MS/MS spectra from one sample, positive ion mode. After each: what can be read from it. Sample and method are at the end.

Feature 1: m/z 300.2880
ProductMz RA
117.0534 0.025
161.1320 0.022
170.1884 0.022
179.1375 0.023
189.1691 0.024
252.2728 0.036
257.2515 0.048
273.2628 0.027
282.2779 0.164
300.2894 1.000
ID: Ion C18H38NO2+, likely [M+H]+ of C18H37NO2; structure open. Observed at 5.3 min.

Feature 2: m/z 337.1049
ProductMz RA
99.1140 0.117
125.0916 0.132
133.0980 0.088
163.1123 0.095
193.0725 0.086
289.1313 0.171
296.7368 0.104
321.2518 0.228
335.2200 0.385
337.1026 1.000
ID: Ion formula probably C18H18NaO5+. Another ion of the same compound would help confirm this. Observed at 4.9 min.

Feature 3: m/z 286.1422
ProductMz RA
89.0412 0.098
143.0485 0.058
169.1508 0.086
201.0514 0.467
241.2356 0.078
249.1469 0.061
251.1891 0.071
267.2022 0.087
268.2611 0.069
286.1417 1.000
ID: The ion is C17H20NO3+. A better scan would help confirm this. Observed at 4.8 min.

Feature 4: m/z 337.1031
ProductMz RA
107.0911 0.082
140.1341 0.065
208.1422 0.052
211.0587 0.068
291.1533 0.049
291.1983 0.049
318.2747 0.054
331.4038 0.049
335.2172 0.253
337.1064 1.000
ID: Ion formula probably C18H18NaO5+. Another ion of the same compound would help confirm this. Observed at 4.9 min.

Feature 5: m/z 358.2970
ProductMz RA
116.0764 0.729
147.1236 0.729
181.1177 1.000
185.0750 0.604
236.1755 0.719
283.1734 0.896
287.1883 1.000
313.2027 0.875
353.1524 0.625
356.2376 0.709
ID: By mass alone: 147.1236 C5H15N4O+. Observed at 5.2 min.

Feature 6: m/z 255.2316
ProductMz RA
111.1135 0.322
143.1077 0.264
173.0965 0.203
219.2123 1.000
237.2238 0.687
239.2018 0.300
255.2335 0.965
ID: The ion is C16H31O2+. A better scan would help confirm this. Observed at 5.3 min.

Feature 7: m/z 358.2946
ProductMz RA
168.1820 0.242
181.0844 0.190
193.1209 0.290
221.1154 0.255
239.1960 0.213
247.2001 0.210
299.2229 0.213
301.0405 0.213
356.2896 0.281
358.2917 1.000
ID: Ion formula probably C20H40NO4+. A better scan would help confirm this. Much of the strong signal is not assigned to this ion. Observed at 5.1 min.

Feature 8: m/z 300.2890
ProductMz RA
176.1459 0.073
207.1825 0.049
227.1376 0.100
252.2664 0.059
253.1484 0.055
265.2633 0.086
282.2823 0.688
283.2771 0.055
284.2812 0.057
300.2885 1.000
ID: The ion is C18H38NO2+. Observed at 5.3 min.

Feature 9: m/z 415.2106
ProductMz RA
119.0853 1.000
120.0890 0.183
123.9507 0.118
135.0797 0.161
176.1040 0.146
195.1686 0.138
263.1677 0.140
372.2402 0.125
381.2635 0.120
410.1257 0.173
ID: Ion C24H31O6+, likely [M+H]+ of C24H30O6; structure open. (p = 0.80). Observed at 5.0 min.
Fragment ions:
119.0853 C9H11+
135.0797 C9H11O+

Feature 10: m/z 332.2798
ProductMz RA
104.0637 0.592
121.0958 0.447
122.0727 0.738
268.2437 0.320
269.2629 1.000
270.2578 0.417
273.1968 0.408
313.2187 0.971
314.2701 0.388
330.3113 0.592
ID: Neutral losses: H2O to 314.2701. By mass alone: 121.0958 C4H13N2O2+. Observed at 5.2 min.

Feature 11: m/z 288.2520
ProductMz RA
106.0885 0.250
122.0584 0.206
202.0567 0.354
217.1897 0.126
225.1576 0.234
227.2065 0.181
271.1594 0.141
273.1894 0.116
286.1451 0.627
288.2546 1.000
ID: The ion is C16H34NO3+. A better scan would help confirm this. Observed at 4.7 min.

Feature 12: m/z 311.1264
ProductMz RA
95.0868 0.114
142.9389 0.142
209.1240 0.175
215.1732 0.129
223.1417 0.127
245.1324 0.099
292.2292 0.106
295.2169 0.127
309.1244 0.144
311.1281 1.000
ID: Ion formula probably C19H19O4+. The call may need more than this one scan. Observed at 5.1 min.

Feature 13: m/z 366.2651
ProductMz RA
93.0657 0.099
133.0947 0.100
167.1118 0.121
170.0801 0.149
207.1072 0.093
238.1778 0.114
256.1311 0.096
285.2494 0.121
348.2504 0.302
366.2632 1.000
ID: Ion formula probably C21H36NO4+. A better scan would help confirm this. Observed at 4.8 min.

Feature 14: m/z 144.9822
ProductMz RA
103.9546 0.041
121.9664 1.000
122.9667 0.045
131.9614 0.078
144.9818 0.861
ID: Reads as inorganic or metal-containing ion. (p = 0.80). Observed at 4.6 min.

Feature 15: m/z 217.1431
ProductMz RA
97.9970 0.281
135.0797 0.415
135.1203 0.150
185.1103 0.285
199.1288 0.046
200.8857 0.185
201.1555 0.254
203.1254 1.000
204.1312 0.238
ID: Ion formula probably C11H21O4+. Much of the strong signal is not assigned to this ion. Observed at 4.7 min.

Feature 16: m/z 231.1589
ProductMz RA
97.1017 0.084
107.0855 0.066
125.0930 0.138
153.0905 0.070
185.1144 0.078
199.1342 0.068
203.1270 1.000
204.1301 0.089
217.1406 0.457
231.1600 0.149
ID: Neutral losses: C2H4 to 203.1270. By mass alone: 97.1017 C7H13+. Observed at 5.1 min.

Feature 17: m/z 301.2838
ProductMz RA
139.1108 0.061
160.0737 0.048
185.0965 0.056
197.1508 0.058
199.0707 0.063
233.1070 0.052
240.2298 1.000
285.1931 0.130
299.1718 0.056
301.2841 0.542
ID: Ion C17H37N2O2+, likely [M+H]+ of C17H36N2O2; structure open. A better scan would help confirm this. (p = 0.85). Observed at 4.6 min.
Fragment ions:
139.1108 C9H15O+ loss of C8H22N2O
240.2298 C15H30NO+ loss of C2H7NO
301.2841 C17H37N2O2+ precursor
Chance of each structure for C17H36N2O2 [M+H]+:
40% lauramidopropyl dimethylamine oxide, CCCCCCCCCCCC(=O)NCCC[N+](C)(C)[O-]
60% other

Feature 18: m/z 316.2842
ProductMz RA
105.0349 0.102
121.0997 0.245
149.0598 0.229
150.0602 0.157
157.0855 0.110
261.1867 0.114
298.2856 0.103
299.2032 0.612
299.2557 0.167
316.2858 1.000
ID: Ion formula probably C18H38NO3+. Observed at 4.8 min.

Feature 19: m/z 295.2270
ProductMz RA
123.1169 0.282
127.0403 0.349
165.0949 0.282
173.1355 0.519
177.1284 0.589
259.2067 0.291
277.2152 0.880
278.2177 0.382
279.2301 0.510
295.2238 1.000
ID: The ion is C18H31O3+. Observed at 5.0 min.

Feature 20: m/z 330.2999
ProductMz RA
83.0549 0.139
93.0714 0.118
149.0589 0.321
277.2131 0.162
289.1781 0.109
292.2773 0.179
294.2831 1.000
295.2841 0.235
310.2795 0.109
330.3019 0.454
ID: Ion formula probably C19H40NO3+. Observed at 4.9 min.

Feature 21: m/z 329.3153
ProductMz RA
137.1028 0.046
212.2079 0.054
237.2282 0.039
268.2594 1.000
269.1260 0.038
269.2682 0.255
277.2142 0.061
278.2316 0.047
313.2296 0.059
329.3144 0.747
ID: Ion formula probably C19H41N2O2+. Another ion of the same compound would help confirm this. Much of the strong signal is not assigned to this ion. Observed at 5.1 min.

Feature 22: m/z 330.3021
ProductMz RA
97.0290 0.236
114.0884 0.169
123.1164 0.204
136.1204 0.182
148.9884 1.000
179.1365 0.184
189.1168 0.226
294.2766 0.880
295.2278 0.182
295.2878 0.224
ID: Ion formula probably C19H40NO3+. A better scan would help confirm this. Much of the strong signal is not assigned to this ion. Observed at 4.9 min.

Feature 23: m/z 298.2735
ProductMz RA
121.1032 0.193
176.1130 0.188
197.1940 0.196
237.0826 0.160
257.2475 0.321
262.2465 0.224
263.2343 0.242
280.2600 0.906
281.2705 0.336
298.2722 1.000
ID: The ion is C18H36NO2+. Observed at 4.7 min.

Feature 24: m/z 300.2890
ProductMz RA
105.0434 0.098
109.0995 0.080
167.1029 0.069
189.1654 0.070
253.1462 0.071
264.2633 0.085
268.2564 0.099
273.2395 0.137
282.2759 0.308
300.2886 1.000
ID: The ion is C18H38NO2+. Observed at 5.2 min.

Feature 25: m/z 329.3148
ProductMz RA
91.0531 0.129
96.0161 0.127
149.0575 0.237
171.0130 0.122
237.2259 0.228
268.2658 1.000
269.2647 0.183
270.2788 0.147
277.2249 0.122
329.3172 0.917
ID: The ion is C19H41N2O2+. A better scan would help confirm this. Observed at 5.2 min.

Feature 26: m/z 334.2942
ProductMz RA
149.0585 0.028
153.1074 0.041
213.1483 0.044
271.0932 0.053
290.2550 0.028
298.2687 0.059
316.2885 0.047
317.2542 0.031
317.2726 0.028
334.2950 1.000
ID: Ion formula probably C18H40NO4+. A better scan would help confirm this. Observed at 4.8 min.

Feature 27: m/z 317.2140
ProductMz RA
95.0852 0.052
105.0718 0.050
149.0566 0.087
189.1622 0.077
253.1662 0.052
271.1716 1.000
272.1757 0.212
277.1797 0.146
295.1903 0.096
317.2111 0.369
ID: Ion formula probably C17H33O3S+. A better scan would help confirm this. (p = 0.74). Observed at 5.3 min.
Fragment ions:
95.0852 C7H11+
105.0718 C5H13S+
189.1622 C14H21+ loss of C3H12O3S
271.1716 C15H27O2S+ loss of C2H6O
317.2111 C17H33O3S+ precursor

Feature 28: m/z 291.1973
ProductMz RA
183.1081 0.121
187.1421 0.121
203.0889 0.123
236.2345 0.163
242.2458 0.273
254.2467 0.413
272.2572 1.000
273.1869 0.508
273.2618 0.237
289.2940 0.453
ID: Ion formula probably C15H31O3S+. A better scan would help confirm this. Observed at 4.6 min.

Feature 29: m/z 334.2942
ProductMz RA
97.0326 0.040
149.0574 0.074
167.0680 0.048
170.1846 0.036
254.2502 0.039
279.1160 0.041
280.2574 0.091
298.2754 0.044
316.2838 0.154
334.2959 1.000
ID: Ion formula probably C18H40NO4+. Observed at 4.7 min.

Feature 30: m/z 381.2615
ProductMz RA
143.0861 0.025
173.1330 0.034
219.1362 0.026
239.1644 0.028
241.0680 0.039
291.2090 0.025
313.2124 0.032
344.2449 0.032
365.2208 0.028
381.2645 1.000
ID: By mass alone: 173.1330 C13H17+, 143.0861 C11H11+. Observed at 4.9 min.

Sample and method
Species: Homo sapiens
Instrument: maXis
Preparation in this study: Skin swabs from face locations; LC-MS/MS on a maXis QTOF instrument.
Material: facial skin swab
Time: day 14, 84 hours after use
Treatment: Colgate facial cleanser
Data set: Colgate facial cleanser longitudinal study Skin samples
